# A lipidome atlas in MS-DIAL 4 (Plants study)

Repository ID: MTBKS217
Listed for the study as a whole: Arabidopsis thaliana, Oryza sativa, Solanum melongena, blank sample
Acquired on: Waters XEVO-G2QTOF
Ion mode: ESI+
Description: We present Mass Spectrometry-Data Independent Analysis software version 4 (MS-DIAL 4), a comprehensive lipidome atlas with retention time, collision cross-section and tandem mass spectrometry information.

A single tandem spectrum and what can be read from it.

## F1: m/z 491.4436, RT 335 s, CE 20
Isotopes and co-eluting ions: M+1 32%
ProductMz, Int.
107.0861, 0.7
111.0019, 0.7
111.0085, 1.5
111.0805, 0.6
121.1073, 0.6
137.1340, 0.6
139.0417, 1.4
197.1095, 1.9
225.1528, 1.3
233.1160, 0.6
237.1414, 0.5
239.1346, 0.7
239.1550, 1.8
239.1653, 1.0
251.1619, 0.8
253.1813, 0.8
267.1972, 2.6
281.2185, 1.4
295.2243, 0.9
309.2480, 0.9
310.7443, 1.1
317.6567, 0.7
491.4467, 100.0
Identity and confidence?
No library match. No confident formula. Low-mass fragments fit 111.0085 C5H3O3+, 107.0861 C8H11+.
